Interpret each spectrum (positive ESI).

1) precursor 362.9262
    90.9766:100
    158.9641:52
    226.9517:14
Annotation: Reads as salt cluster ion (C5H5O10Na6+). Retention time: 12.1 min.

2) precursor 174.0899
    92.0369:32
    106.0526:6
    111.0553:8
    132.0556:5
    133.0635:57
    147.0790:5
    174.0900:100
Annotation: Small ions: 132.0556 C7H6N3+. Retention time: 12.1 min.

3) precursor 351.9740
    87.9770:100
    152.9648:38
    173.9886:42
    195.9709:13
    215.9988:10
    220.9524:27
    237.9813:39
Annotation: Likely inorganic or metal-containing ion. Retention time: 12.1 min.

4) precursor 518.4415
    85.0648:10 (C5H9O+)
    95.0857:7 (C7H11+)
    97.1010:4 (C7H13+)
    99.0804:100 (C6H11O+)
    107.0854:5 (C8H11+)
    125.0961:37 (C8H13O+)
    183.1380:8 (C11H19O2+)
Annotation: Ion formula probably C29H60NO6+. This ion alone may not settle the call. Retention time: 12.1 min.

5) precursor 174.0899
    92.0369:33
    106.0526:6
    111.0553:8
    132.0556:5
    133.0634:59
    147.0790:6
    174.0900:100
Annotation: Mass differences fit HCN to 147.0790. Small ions: 132.0556 C7H6N3+. Retention time: 12.2 min.

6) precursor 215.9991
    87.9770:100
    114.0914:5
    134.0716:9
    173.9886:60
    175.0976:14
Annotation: Mass differences fit C2H2O to 173.9886. Retention time: 12.3 min.

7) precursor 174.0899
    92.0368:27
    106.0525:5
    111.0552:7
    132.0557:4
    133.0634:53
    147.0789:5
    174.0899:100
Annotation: Mass differences fit HCN to 147.0789. Small ions: 132.0557 C7H6N3+. Retention time: 12.3 min.

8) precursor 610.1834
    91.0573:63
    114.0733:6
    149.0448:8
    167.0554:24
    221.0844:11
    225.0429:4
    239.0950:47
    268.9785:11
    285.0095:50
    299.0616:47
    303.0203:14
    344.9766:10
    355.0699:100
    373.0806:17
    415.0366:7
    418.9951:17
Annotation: Likely siloxane background ion. Retention time: 12.3 min.

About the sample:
Source given for the study: environmental samples
MS platform: Q Exactive
Study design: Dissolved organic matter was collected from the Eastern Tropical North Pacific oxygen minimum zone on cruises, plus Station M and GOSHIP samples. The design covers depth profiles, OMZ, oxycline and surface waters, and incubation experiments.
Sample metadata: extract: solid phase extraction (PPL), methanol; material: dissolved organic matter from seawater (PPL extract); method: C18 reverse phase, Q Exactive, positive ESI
Data set: Lab ETNP 2017 and 2018
